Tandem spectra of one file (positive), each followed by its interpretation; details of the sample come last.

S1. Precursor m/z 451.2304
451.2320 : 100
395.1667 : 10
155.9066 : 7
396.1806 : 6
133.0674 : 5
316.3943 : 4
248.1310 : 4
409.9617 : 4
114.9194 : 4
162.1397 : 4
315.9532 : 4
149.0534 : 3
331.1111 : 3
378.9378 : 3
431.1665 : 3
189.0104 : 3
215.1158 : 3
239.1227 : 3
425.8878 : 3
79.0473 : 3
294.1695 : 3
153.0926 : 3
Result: Ion formula C22H36NaO8+; adduct and structure open. Another ion of the same compound would help confirm this. Retention time: 171 s.

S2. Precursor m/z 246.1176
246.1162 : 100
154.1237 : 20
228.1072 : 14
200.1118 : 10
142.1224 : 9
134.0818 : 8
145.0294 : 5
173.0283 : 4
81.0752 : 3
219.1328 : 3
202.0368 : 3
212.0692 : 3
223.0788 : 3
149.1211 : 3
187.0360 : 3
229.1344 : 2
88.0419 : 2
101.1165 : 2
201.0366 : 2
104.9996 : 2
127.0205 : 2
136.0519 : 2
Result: Ion formula probably C11H20NO3S+. A better scan would help confirm this. Estimated probability 0.77. Retention time: 148 s.
Assigned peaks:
134.0818 = C5H12NO3+
136.0519 = C8H8O2+•
142.1224 = C8H16NO+
149.1211 = C10H15N+•
154.1237 = C9H16NO+
173.0283 = C7H9O3S+
200.1118 = C10H18NOS+
228.1072 = C11H18NO2S+
246.1162 = C11H20NO3S+ (precursor)

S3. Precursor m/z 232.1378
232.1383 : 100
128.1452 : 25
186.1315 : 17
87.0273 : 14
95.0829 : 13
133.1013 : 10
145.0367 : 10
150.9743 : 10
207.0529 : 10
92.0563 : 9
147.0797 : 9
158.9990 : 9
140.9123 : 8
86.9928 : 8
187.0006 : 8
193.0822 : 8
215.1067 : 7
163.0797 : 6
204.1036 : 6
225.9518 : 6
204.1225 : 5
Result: Losses from the precursor: CH2O2 to 186.1315. Retention time: 148 s.

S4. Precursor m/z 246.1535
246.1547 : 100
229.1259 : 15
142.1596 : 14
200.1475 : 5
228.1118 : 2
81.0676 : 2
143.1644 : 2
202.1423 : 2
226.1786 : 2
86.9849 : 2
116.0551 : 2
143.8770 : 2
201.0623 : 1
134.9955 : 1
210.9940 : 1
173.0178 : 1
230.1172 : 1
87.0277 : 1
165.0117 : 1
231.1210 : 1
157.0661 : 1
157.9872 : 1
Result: Ion formula probably C12H24NO2S+. A better scan would help confirm this. Estimated probability 0.73. Retention time: 160 s.
Assigned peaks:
87.0277 = C4H7S+
142.1596 = C9H20N+
200.1475 = C11H22NS+
229.1259 = C12H21O2S+
246.1547 = C12H24NO2S+ (precursor)

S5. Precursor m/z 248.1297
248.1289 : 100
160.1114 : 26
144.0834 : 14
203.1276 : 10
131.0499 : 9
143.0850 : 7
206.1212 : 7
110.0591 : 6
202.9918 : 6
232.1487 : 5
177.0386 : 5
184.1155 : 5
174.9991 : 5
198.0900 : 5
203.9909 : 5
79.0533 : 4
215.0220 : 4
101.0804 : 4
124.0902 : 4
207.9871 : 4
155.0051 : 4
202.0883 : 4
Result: Ion formula C14H18NO3+; adduct and structure open. A better scan would help confirm this. Retention time: 151 s.

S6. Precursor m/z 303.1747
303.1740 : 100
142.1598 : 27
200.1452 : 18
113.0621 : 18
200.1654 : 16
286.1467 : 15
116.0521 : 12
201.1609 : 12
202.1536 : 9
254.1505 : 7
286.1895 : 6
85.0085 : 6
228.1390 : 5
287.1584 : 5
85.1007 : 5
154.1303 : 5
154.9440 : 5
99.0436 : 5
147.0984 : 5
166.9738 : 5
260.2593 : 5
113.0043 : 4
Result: By mass alone: 142.1598 C9H20N+, 85.1007 C6H13+. Retention time: 178 s.

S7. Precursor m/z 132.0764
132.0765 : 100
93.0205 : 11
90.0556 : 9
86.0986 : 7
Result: Ion formula probably C4H10N3O2+. Retention time: 156 s.

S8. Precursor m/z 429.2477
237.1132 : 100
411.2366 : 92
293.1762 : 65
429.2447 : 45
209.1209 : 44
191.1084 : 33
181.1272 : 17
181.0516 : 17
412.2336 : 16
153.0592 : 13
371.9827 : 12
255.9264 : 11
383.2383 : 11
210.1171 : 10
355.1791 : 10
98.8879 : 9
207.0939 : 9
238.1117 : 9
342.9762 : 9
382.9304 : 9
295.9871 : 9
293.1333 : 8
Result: C22H37O8+; most likely C22H36O8 as [M+H]+. No structure assigned. A better scan would help confirm this. Estimated probability 0.83. Retention time: 171 s.
Assigned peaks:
181.0516 = C9H9O4+
191.1084 = C12H15O2+
237.1132 = C13H17O4+
293.1762 = C17H25O4+
355.1791 = C18H27O7+
411.2366 = C22H35O7+

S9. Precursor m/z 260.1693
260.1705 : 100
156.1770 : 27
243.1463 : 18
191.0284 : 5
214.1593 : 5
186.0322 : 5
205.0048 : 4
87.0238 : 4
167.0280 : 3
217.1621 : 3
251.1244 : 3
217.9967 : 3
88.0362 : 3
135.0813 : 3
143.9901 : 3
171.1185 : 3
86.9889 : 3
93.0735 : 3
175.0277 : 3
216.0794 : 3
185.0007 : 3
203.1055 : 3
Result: Ion formula probably C13H26NO2S+. A better scan would help confirm this. Retention time: 173 s.

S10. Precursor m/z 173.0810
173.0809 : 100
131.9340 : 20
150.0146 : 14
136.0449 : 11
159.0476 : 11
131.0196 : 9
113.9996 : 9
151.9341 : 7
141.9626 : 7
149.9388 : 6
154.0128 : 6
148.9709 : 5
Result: Ion formula probably C8H13O4+. The call may need more than this one scan. Retention time: 175 s.

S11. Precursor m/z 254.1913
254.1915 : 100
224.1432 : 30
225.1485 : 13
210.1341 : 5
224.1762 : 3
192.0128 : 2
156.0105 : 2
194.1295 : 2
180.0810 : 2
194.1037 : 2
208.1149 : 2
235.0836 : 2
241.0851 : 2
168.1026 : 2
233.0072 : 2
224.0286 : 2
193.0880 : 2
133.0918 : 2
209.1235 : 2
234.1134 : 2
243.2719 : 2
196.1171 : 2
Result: Ion formula probably C18H24N+. Estimated probability 0.66. Retention time: 152 s.
Assigned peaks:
224.1432 = C16H18N+
254.1915 = C18H24N+ (precursor)

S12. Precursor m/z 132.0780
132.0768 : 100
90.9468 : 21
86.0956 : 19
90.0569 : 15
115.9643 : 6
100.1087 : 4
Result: Ion formula probably C4H10N3O2+. A better scan would help confirm this. Retention time: 147 s.

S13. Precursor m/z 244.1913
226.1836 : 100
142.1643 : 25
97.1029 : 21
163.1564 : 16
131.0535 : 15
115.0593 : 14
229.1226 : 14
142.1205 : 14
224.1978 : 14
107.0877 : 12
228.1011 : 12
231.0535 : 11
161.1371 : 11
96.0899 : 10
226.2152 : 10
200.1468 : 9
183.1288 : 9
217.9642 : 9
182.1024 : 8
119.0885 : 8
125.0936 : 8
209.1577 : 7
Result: Ion formula C13H26NO3+; adduct and structure open. Some main peaks are unassigned, so the spectrum may be mixed. Retention time: 159 s.

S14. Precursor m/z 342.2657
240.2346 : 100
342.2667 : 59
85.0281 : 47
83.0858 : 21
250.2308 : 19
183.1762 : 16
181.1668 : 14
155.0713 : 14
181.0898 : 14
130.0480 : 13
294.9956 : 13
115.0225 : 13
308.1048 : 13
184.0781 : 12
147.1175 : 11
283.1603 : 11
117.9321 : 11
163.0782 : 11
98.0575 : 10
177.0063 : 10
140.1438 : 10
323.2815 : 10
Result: Ion formula probably C19H36NO4+. Class: Fatty Acyls. Estimated probability 0.58. Retention time: 177 s.
Assigned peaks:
83.0858 = C6H11+
85.0281 = C4H5O2+
140.1438 = C9H18N+
147.1175 = C11H15+
155.0713 = C8H11O3+
183.1762 = C12H23O+
240.2346 = C15H30NO+
342.2667 = C19H36NO4+ (precursor)

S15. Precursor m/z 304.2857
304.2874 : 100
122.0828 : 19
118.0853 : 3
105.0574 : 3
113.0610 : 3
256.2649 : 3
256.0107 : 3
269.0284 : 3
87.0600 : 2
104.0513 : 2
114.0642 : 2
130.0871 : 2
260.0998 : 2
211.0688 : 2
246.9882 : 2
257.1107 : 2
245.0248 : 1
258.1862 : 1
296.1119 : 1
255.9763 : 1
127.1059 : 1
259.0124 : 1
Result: Ion formula probably C17H38NO3+. Estimated probability 0.83. Retention time: 185 s.
Assigned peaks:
113.0610 = C6H9O2+
122.0828 = C4H12NO3+
130.0871 = C6H12NO2+
256.2649 = C16H34NO+
304.2874 = C17H38NO3+ (precursor)

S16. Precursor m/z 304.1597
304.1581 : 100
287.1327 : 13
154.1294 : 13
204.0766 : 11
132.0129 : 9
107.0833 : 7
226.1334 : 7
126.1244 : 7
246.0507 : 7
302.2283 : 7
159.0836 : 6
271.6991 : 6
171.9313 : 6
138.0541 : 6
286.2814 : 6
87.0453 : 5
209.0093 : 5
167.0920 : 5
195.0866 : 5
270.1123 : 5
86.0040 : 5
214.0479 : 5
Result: Losses from the precursor: NH3 to 287.1327. By mass alone: 87.0453 C4H7O2+. Retention time: 143 s.

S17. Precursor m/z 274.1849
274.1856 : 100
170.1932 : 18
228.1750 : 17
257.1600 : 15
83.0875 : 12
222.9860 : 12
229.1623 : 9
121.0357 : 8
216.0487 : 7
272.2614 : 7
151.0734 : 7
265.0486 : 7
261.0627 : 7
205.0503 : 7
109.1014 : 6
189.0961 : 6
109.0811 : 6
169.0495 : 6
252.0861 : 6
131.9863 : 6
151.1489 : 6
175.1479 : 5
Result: Losses from the precursor: NH3 to 257.1600. By mass alone: 151.1489 C11H19+, 109.1014 C8H13+. Retention time: 187 s.

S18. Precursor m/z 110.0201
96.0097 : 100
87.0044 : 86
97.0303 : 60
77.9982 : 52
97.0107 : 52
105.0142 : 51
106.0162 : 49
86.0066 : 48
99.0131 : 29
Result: Probably not a sample metabolite as such: magnesium adduct ion, MgC2H7O2Na+. A better scan would help confirm this. Estimated probability 0.78. Retention time: 165 s.

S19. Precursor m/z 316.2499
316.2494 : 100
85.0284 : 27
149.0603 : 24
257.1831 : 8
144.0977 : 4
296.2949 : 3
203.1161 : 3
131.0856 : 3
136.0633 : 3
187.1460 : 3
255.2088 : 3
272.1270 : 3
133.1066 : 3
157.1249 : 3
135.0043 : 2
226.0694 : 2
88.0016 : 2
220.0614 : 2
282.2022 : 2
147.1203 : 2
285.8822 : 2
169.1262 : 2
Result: Ion formula probably C17H34NO4+. Estimated probability 0.68. Retention time: 166 s.
Assigned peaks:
85.0284 = C4H5O2+
131.0856 = C10H11+
149.0603 = C9H9O2+
316.2494 = C17H34NO4+ (precursor)

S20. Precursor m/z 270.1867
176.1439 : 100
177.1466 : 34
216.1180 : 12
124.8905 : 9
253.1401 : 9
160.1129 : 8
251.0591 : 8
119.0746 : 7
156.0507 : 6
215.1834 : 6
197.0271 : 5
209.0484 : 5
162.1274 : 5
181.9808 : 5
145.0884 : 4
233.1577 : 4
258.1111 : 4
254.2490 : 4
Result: Ion formula probably C18H24NO+. Estimated probability 0.62. Retention time: 167 s.
Assigned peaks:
160.1129 = C11H14N+
162.1274 = C11H16N+
176.1439 = C12H18N+

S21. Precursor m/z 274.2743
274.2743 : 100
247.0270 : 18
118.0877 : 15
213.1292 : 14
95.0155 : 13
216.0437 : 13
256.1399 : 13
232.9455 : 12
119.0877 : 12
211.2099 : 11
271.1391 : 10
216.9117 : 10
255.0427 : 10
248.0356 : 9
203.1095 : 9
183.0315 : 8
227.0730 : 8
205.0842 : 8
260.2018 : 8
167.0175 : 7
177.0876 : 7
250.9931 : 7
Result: Ion formula probably C16H36NO2+. Retention time: 178 s.

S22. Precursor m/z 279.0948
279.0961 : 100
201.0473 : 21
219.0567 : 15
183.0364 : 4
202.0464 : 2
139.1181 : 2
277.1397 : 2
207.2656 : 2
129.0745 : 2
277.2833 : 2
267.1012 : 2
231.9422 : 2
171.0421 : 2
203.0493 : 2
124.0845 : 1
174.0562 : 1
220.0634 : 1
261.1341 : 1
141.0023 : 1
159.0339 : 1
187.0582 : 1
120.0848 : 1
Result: Tentatively Triphenylphosphine oxide, O=P(c1ccccc1)(c1ccccc1)c1ccccc1 (C18H15OP, [M+H]+). Retention time: 175 s.

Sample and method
Sample origin: Mus musculus
MS platform: maXis
Study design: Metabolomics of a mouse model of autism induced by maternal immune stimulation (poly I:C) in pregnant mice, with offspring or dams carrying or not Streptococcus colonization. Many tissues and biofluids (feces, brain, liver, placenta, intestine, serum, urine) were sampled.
Sample metadata: material: brain; treatment: poly I:C, no Streptococcus
Project: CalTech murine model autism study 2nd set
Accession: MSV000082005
